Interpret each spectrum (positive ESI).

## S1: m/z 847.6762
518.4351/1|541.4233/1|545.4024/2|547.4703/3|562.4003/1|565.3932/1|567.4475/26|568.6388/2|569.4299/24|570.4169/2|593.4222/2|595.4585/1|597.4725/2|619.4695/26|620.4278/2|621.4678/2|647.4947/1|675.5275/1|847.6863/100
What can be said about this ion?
The ion is C53H92NaO6+. This scan alone may not settle the call. It comes off at 1578 s.

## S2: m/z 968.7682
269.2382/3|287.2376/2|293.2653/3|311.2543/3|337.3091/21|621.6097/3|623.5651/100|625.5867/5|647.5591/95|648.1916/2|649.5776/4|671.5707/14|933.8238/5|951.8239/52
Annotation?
Best ion formula, uncertain: C63H102NO6+. It comes off at 1578 s.
Peak formulas, by exact mass: 649.5776 C41H77O5+; 647.5591 C41H75O5+; 623.5651 C42H73NO2+•; 337.3091 C22H41O2+

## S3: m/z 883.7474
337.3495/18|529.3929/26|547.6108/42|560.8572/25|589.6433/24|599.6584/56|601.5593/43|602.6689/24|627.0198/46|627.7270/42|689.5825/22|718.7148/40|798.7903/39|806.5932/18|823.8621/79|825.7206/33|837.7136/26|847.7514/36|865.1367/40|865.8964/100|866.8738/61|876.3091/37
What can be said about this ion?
Best ion formula, uncertain: C55H99N2O6+. This ion alone may not settle the call. It comes off at 1580 s.

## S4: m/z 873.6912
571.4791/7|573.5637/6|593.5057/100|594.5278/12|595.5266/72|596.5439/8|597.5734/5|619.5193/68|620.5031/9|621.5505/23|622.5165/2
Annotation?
Likely formula C55H94O6 ([M+Na]+, ion C55H94NaO6+). This scan alone may not settle the call. It comes off at 1581 s.

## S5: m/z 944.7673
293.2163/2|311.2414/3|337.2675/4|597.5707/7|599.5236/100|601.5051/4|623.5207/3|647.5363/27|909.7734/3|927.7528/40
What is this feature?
Likely formula C61H98O6 ([M+NH4]+, ion C61H102NO6+). Likely class: Glycerolipids. This scan alone may not settle the call. It comes off at 1586 s.
Peak formulas, by exact mass: 647.5363 C44H71O3+; 599.5236 C36H71O6+

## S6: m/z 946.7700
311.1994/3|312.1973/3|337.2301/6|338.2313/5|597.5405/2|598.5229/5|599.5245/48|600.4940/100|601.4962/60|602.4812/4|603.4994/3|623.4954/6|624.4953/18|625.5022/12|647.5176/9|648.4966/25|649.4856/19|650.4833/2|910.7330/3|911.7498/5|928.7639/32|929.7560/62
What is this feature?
Best ion formula, uncertain: C61H102NO6+. The selected precursor is its M+2 isotope peak. It comes off at 1588 s.

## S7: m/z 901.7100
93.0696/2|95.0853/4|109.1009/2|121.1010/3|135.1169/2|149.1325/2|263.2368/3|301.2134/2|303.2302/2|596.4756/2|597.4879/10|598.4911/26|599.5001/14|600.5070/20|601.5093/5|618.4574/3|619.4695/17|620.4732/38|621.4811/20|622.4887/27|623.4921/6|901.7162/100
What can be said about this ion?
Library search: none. No confident formula. Low-mass fragments fit 135.1169 C10H15+, 121.1010 C9H13+, 109.1009 C8H13+, 95.0853 C7H11+. It comes off at 1589 s.

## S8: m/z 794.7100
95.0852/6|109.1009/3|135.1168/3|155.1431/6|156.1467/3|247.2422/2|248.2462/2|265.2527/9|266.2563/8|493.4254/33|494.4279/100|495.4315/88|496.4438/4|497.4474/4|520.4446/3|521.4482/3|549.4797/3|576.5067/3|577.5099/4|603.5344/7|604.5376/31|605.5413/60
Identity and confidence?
Best ion formula, uncertain: C49H94NO6+. The selected precursor is its M+2 isotope peak. It comes off at 1596 s.

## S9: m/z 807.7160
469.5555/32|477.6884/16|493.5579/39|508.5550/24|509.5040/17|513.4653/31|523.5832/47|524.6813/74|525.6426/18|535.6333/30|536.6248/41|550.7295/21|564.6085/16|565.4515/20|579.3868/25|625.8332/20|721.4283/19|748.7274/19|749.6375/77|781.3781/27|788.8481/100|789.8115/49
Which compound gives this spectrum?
Best ion formula, uncertain: C49H95N2O6+. This ion alone may not settle the call. It comes off at 1597 s.

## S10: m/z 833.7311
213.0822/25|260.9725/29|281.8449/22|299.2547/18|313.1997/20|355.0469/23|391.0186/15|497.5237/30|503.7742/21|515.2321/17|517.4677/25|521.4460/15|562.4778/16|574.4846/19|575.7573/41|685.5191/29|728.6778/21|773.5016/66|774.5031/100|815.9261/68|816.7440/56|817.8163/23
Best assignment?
Best ion formula, uncertain: C51H97N2O6+. This ion alone may not settle the call. Much of the strong signal is not assigned to this ion. It comes off at 1599 s.

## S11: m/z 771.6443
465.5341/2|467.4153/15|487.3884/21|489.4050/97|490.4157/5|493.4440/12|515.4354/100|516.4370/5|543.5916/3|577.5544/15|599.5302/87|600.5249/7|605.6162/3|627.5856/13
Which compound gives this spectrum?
The ion is C47H88NaO6+. This scan alone may not settle the call. It comes off at 1599 s.

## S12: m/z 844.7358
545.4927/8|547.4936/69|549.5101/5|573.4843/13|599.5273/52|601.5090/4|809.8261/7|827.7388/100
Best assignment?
Best ion formula, uncertain: C53H98NO6+. It comes off at 1603 s.
Peak formulas, by exact mass: 827.7388 C53H97NO5+•; 599.5273 C39H69NO3+•; 573.4843 C37H65O4+; 547.4936 C32H67O6+; 545.4927 C36H65O3+

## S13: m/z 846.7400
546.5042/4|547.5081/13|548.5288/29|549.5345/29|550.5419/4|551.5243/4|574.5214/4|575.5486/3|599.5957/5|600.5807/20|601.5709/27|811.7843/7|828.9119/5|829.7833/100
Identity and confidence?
Best ion formula, uncertain: C53H98NO6+. The selected precursor is its M+2 isotope peak. It comes off at 1605 s.

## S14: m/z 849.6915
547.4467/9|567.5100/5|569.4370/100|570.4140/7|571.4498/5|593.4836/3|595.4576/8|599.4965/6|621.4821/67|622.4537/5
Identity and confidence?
The ion is C53H94NaO6+. This scan alone may not settle the call. It comes off at 1605 s.

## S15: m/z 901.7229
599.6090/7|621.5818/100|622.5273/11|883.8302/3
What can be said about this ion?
Best ion formula, uncertain: C57H98NaO6+. It comes off at 1609 s.
Peak formulas, by exact mass: 622.5273 C40H71NaO3+•; 621.5818 C40H77O4+

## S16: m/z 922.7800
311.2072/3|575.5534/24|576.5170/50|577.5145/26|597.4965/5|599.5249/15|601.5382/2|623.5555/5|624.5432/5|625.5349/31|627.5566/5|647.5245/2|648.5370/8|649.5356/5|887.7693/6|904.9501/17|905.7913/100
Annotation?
The ion is C59H104NO6+. This scan alone may not settle the call. It comes off at 1615 s.

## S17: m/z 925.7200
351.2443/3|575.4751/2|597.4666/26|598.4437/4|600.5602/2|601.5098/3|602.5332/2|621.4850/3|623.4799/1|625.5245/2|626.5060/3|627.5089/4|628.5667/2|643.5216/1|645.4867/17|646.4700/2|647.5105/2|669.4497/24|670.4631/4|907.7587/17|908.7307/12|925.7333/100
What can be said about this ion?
Best ion formula, uncertain: C61H97O6+. It comes off at 1617 s.
Peak formulas, by exact mass: 925.7333 C61H97O6+ (precursor); 669.4497 C44H61O5+; 645.4867 C43H65O4+; 626.5060 C44H66O2+•; 623.4799 C44H63O2+; 621.4850 C41H65O4+; 597.4666 C42H61O2+

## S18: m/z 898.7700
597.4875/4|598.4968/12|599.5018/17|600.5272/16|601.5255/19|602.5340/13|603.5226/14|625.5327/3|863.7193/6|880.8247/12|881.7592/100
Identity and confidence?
Best ion formula, uncertain: C57H102NO6+. The selected precursor is its M+2 isotope peak. It comes off at 1619 s.

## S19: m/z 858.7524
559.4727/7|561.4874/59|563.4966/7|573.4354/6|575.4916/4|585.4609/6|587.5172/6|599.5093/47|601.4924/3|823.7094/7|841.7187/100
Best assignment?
The ion is C54H100NO6+. It comes off at 1620 s.
Peak formulas, by exact mass: 561.4874 C36H65O4+; 559.4727 C36H63O4+

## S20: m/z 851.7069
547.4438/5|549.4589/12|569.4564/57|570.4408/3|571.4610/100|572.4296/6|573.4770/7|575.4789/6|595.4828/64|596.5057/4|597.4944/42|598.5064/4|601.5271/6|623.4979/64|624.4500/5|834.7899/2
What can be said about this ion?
Best ion formula, uncertain: C53H96NaO6+. This scan alone may not settle the call. It comes off at 1633 s.

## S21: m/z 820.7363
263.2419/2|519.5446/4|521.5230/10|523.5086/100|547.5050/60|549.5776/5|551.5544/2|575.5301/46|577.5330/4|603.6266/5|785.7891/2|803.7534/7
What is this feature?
Likely formula C51H94O6 ([M+NH4]+, ion C51H98NO6+). Likely class: Glycerolipids. This scan alone may not settle the call. It comes off at 1636 s.
Peak formulas, by exact mass: 547.5050 C36H67O3+; 523.5086 C34H67O3+

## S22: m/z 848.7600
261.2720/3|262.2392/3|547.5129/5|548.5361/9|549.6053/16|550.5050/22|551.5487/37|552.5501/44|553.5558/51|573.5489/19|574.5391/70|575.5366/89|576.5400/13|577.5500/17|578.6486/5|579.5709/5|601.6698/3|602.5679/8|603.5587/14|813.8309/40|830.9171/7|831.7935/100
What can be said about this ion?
Best ion formula, uncertain: C53H100NO6+. The selected precursor is its M+2 isotope peak. It comes off at 1641 s.

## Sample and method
Sample origin: Homo sapiens
Instrument: LTQ Velos ETD
Material: blood plasma
Clinical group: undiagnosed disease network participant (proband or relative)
Method: LC-MS/MS lipidomics positive mode
Project: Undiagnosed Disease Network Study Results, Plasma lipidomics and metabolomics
